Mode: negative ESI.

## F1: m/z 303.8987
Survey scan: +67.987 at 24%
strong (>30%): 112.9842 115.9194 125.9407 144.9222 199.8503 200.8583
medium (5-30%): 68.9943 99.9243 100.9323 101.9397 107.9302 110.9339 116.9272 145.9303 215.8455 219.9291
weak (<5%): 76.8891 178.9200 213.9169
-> Likely inorganic or metal-containing ion. Retention time: 0.0 min. CE 21.5.

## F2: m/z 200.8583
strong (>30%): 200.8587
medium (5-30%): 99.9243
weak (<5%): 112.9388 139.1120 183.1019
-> Likely inorganic or metal-containing ion. Retention time: 0.0 min. CE 21.5.

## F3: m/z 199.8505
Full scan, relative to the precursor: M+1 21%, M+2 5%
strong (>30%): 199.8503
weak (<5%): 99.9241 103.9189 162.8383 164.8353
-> Likely inorganic or metal-containing ion. A better scan would help confirm this. Retention time: 0.0 min. CE 21.5.

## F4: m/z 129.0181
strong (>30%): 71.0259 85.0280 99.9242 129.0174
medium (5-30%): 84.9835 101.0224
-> Likely inorganic or metal-containing ion. A better scan would help confirm this. The spectrum may be mixed. Retention time: 0.2 min. CE 21.5.

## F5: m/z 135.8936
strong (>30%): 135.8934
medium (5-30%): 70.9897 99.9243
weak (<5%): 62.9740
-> Likely inorganic or metal-containing ion. A better scan would help confirm this. Retention time: 0.1 min. CE 21.5.

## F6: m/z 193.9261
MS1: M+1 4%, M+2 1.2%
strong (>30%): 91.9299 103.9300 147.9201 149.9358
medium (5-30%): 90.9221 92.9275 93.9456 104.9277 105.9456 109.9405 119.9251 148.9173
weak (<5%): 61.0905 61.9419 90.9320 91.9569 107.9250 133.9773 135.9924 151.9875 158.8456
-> Likely inorganic or metal-containing ion. Retention time: 0.0 min. CE 21.5.

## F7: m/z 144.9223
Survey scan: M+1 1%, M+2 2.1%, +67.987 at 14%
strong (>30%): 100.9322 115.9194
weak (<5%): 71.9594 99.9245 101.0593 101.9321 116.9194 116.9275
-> Likely inorganic or metal-containing ion. Retention time: 0.2 min. CE 21.5.

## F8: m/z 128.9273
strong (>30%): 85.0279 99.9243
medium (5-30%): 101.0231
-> Likely inorganic or metal-containing ion. A better scan would help confirm this. The spectrum may be mixed. Retention time: 0.1 min. CE 21.5.

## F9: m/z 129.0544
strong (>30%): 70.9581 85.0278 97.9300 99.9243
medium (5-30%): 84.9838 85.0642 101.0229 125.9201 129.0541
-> Unassigned. The spectrum may be mixed. Retention time: 0.2 min. CE 21.5.

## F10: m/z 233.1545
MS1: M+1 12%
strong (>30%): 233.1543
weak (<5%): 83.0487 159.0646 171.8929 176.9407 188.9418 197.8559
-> Likely inorganic or metal-containing ion. A better scan would help confirm this. Retention time: 0.1 min. CE 21.5.

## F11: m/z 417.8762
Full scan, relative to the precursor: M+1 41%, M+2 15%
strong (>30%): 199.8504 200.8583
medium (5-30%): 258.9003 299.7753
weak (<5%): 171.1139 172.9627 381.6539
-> Likely inorganic or metal-containing ion. Retention time: 0.1 min. CE 21.5.

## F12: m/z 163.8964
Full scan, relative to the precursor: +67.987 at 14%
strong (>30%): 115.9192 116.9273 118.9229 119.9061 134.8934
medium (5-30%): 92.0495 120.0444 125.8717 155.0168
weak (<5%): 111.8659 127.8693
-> Likely inorganic or metal-containing ion. Retention time: 0.1 min. CE 21.5.

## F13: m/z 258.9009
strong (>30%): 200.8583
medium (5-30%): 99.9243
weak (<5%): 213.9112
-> Likely inorganic or metal-containing ion. A better scan would help confirm this. Retention time: 0.0 min. CE 21.5.

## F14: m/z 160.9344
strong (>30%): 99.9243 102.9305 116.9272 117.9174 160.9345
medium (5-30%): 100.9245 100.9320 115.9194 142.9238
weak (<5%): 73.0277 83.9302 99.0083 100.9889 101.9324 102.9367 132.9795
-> Likely inorganic or metal-containing ion. The spectrum may be mixed. Retention time: 0.2 min. CE 21.5.

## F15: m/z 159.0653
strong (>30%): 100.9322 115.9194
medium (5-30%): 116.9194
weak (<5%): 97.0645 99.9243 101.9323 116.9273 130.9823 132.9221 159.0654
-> Likely inorganic or metal-containing ion. The spectrum may be mixed. Retention time: 0.1 min. CE 21.5.

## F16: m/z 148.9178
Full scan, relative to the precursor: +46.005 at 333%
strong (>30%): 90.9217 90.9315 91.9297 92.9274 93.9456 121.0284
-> Likely inorganic or metal-containing ion. A better scan would help confirm this. Retention time: 0.2 min. CE 21.5.

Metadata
Source: Solanum lycopersicum
MS platform: Thermo Q Exactive Plus Orbitrap
Strain: Moneymaker
Treatment: control (no waterlogging)
Method: C30 reversed phase, negative mode
Material: roots
Extract: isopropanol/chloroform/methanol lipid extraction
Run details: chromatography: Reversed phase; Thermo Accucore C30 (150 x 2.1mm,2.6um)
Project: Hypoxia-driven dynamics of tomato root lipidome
